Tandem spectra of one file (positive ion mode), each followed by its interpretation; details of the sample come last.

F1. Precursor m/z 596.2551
[95.085,5(C7H11+) 107.085,7(C8H11+) 119.085,5(C9H11+) 126.022,69(C2H8NO3S+) 133.101,5(C10H13+) 145.101,7(C11H13+) 147.117,5(C11H15+) 157.101,6(C12H13+) 159.117,12(C12H15+) 161.132,5(C12H17+) 171.117,5(C13H15+) 183.117,5(C14H15+) 185.132,8(C14H17+) 199.148,13(C15H19+) 208.064,21(C7H14NO4S+) 209.132,26(C16H17+) 211.148,7(C16H19+) 213.164,14(C16H21+) 225.164,6(C17H21+) 227.143,24(C16H19O+) 227.178,11(C17H23+) 241.195,7(C18H25+) 319.242,33(C24H31+) 337.252,66(C24H33O+) 338.255,8 462.267,100 463.270,14 480.277,9]
Assignment: Composition C26H46NO10S2+; not identified further. Likely class: Steroids and steroid derivatives. RT 219 s.

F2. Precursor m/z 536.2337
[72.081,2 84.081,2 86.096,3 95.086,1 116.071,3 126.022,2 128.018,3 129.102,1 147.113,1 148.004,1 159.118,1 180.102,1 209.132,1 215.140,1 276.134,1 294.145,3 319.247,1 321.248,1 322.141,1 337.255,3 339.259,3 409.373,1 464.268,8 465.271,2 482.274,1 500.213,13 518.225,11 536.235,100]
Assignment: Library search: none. Formula: undetermined. Losses from the precursor: H2O to 518.225, 2 H2O to 500.213. Small ions: 147.113 C6H15N2O2+, 116.071 C5H10NO2+, 95.086 C7H11+, 86.096 C5H12N+, 84.081 C5H10N+, 72.081 C4H10N+. RT 220 s.

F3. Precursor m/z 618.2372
[70.065,1 148.004,100 229.157,1 319.241,2 337.252,4 338.257,1 359.235,5 377.245,3 395.256,34 396.259,5 413.266,2 464.268,2 484.248,19(C25H40O7S+•) 485.251,2 502.259,21(C25H42O8S+•) 503.263,3 520.270,24(C26H43NNaO6S+) 521.274,3 538.280,5(C26H45NNaO7S+)]
Assignment: Tentatively 3-Sulfocholyltaurine, CC(CCC(=O)NCCS(=O)(=O)O)C1CCC2C3C(O)CC4CC(OS(=O)(=O)O)CCC4(C)C3CC(O)C12C or a related isomer (C26H45NO10S2, [M+Na]+). Likely class: Steroids and steroid derivatives. RT 221 s.
Structure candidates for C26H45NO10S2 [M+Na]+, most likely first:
- 3-Sulfocholyltaurine, CC(CCC(=O)NCCS(=O)(=O)O)C1CCC2C3C(O)CC4CC(OS(=O)(=O)O)CCC4(C)C3CC(O)C12C (0.14)
- CC(CCC(=O)NCCS(=O)(=O)O)C1CCC2C3C(OS(=O)(=O)O)CC4CC(O)CCC4(C)C3CC(O)C12C (0.09)
- CC(CCC(=O)NCCS(=O)(=O)O)C1CCC2C3C(OS(=O)(=O)O)C(O)C4CC(O)CCC4(C)C3CCC12C (0.07)
- other (0.70)

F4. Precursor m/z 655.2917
[70.066,12(C4H8N+) 81.070,2 86.096,10(C5H12N+) 107.086,3 121.101,2 126.022,39(C2H8NO3S+) 136.075,3 157.101,3 159.117,3 180.102,3 199.148,11(C15H19+) 208.064,13(C7H14NO4S+) 209.132,15 210.134,3 213.164,8(C16H21+) 227.143,12(C16H19O+) 227.178,3 241.196,3 269.727,3 319.242,22 337.252,51 338.256,4 343.165,3 462.202,4(C17H36NO11S+) 462.267,100(C26H40NO4S+) 463.269,11 480.279,25 498.287,8(C26H44NO6S+)]
Assignment: C28H51N2O11S2+; most likely C28H47NO11S2 as [M+NH4]+. No structure assigned. RT 221 s.

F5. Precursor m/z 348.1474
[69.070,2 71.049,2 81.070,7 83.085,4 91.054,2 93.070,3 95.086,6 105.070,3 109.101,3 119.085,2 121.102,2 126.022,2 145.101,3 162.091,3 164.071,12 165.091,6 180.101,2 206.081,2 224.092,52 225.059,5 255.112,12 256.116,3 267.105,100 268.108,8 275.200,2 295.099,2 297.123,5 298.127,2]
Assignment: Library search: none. Formula candidates: C15H26NO6S+ 0.25. Small ions: 165.091 C10H13O2+, 95.086 C7H11+, 81.070 C6H9+. RT 223 s.

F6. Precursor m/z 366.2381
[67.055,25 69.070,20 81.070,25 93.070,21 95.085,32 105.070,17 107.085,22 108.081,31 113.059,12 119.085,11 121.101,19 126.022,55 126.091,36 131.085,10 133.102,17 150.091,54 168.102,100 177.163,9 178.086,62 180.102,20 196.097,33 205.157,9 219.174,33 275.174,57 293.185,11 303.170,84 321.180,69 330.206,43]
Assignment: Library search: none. Formula candidates: C19H32N3O4+ 0.57. The first would be C19H31N3O4 as [M+H]+. Assuming C19H32N3O4+: fragment formulas: 321.180 C17H25N2O4+, 303.170 C17H23N2O3+, 293.185 C16H25N2O3+, 219.174 C15H23O+, 196.097 C10H14NO3+, 180.102 C10H14NO2+, 178.086 C10H12NO2+, 177.163 C13H21+, 168.102 C9H14NO2+, 150.091 C9H12NO+, 133.102 C10H13+, 131.085 C10H11+, 126.091 C7H12NO+, 121.101 C9H13+, 119.085 C9H11+, 113.059 C6H9O2+, 108.081 C7H10N+, 107.085 C8H11+, 105.070 C8H9+, 95.085 C7H11+, 93.070 C7H9+, 81.070 C6H9+, 69.070 C5H9+, 67.055 C5H7+. Losses from the precursor: C2H7N to 321.180, C3H9NO2 to 275.174. RT 223 s.

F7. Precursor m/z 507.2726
[60.081,24(C3H10N+) 67.054,6(C5H7+) 81.070,5(C6H9+) 85.028,52(C4H5O2+) 93.070,11(C7H9+) 95.085,6(C7H11+) 97.065,4(C6H9O+) 107.085,6(C8H11+) 111.044,5(C6H7O2+) 111.080,5(C7H11O+) 119.085,20(C9H11+) 121.101,6(C9H13+) 123.080,8(C8H11O+) 126.022,63(C2H8NO3S+) 137.096,13(C9H13O+) 144.102,24(C7H14NO2+) 161.133,7(C12H17+) 162.112,7(C7H16NO3+) 175.148,18(C13H19+) 185.132,22(C14H17+) 193.159,5(C13H21O+) 203.143,22(C14H19O+) 221.154,41(C14H21O2+) 346.168,11(C16H28NO5S+) 381.274,11(C21H37N2O4+) 382.258,58(C21H36NO5+) 383.261,5 507.273,100(precursor)]
Assignment: C23H43N2O8S+; most likely C23H42N2O8S as [M+H]+. No structure assigned. RT 223 s.
Structure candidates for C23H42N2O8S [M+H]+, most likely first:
- C[N+](C)(C)CC(CC(=O)[O-])OC(=O)CCCCCCCC=CCCCC(=O)NCCS(=O)(=O)O (in silico) (0.11)
- other (0.89)

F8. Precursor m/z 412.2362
[67.055,36(C5H7+) 71.086,28(C5H11+) 81.070,66(C6H9+) 83.086,22(C6H11+) 93.070,17(C7H9+) 95.085,53(C7H11+) 97.101,27(C7H13+) 99.080,38(C6H11O+) 107.085,17(C8H11+) 109.101,28(C8H13+) 121.101,13(C9H13+) 123.117,18(C9H15+) 125.096,42(C8H13O+) 133.101,13(C10H13+) 135.117,19(C10H15+) 137.133,19(C10H17+) 149.132,14(C11H17+) 151.112,30(C10H15O+) 161.132,27(C12H17+) 163.111,15(C11H15O+) 173.132,16(C13H17+) 179.143,25(C12H19O+) 189.112,62(C9H17O4+) 241.195,14 277.216,100 278.219,13 279.231,91 295.226,25]
Assignment: C18H38NO7S+; most likely C18H34O7S as [M+NH4]+. No structure assigned. RT 223 s.

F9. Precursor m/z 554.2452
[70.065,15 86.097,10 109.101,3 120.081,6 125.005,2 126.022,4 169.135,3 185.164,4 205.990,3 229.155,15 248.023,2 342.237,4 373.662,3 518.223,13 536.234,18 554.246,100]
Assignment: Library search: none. Formula: undetermined. Losses from the precursor: H2O to 536.234, 2 H2O to 518.223. Small ions: 120.081 C8H10N+, 109.101 C8H13+, 86.097 C5H12N+, 70.065 C4H8N+. RT 224 s.

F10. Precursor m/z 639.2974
[51.049,2 70.065,11(C4H8N+) 72.930,2 86.096,12(C5H12N+) 109.101,3 126.022,29(C2H8NO3S+) 199.147,4 208.064,5(C7H14NO4S+) 209.133,13 211.147,4 213.163,6(C16H21+) 227.143,14(C16H19O+) 244.200,3 248.094,3 295.205,3 301.155,3 319.241,17 337.252,49 345.144,100 346.147,12 462.267,93(C26H40NO4S+) 463.270,12 470.230,3 480.282,19 498.288,14(C26H44NO6S+) 516.297,4 542.256,13]
Assignment: Best ion formula, uncertain: C28H51N2O10S2+. RT 225 s.

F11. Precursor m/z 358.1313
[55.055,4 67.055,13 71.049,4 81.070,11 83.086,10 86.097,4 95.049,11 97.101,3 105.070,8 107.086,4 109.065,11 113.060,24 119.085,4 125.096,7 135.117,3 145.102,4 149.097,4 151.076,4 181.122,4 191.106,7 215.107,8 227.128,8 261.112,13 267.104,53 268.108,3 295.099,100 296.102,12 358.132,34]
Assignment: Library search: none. Formula candidates: C16H24NO6S+ 0.83. Assuming C16H24NO6S+: fragments: 295.099 C15H19O4S+, 267.104 C14H19O3S+, 261.112 C15H17O4+, 227.128 C12H19O4+, 215.107 C14H15O2+, 191.106 C12H15O2+, 125.096 C8H13O+, 113.060 C6H9O2+, 109.065 C7H9O+, 107.086 C8H11+, 105.070 C8H9+, 95.049 C6H7O+, 86.097 C5H12N+, 83.086 C6H11+, 81.070 C6H9+, 71.049 C4H7O+, 67.055 C5H7+. RT 226 s.

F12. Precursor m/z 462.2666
[81.070,9(C6H9+) 95.086,10(C7H11+) 105.070,9(C8H9+) 107.085,12(C8H11+) 119.086,9(C9H11+) 126.022,100(C2H8NO3S+) 133.101,9(C10H13+) 145.101,11(C11H13+) 147.117,9(C11H15+) 157.101,11(C12H13+) 159.117,18(C12H15+) 161.132,7(C12H17+) 171.117,9(C13H15+) 183.117,8(C14H15+) 185.132,14(C14H17+) 199.148,21(C15H19+) 208.064,27(C7H14NO4S+) 209.132,34(C16H17+) 211.148,9(C16H19+) 213.164,17(C16H21+) 225.164,8(C17H21+) 227.143,28(C16H19O+) 227.179,17(C17H23+) 241.195,10(C18H25+) 319.242,39(C24H31+) 337.252,72(C24H33O+) 338.255,8 462.267,68(precursor)]
Assignment: Best ion formula, uncertain: C26H40NO4S+. Possibly formed in the source. RT 226 s.

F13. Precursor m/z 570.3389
[60.081,6(C3H10N+) 72.081,2 86.096,21(C5H12N+) 104.107,93(C5H14NO+) 105.110,3 125.000,5(C2H6O4P+) 136.076,2 184.073,100(C5H15NO4P+) 185.077,2 412.210,7(C17H35NO8P+) 452.240,4 516.308,1 534.317,4 552.331,4(C26H51NO9P+) 570.337,3(precursor)]
Assignment: Tentatively the lipid LPC 18:1;O3 (C26H52NO10P, [M+H]+). RT 227 s.

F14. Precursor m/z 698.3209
[70.065,3 86.097,5(C5H12N+) 122.096,2 132.081,1 180.102,11(C10H14NO2+) 225.138,9 257.166,2 271.143,2 273.120,1 274.099,2 283.144,19 284.151,8(C15H18N5O+) 285.158,5 297.160,2 301.154,17 302.161,2 303.170,6(C17H23N2O3+) 325.154,14 390.147,2 406.142,2 408.159,7(C19H26N3O5S+) 410.174,2 450.169,100(C21H28N3O6S+) 451.172,13 553.055,1 573.240,10 574.243,5 698.321,13(precursor)]
Assignment: C35H48N5O8S+; most likely C35H47N5O8S as [M+H]+. No structure assigned. Likely class: Tetrapyrroles and derivatives. RT 228 s.

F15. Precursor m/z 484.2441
[70.065,1 72.081,4(C4H10N+) 86.097,4(C5H12N+) 116.070,5(C5H10NO2+) 120.081,1 126.022,1 128.018,1 155.045,3 180.102,1 223.107,3 241.118,13(C11H17N2O4+) 242.122,2 269.114,3 281.127,1 323.140,3 338.256,1 340.187,1 341.149,3 359.160,100(C19H23N2O5+) 360.164,12 484.244,6(precursor)]
Assignment: Best ion formula, uncertain: C26H34N3O6+. RT 228 s.

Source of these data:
Source: Mus musculus
Instrument: Q Exactive
Preparation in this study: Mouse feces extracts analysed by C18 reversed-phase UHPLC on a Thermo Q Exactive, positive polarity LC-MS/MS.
Medium: high-fat diet
Material: feces
Title: SEED - Fpr1
Tags: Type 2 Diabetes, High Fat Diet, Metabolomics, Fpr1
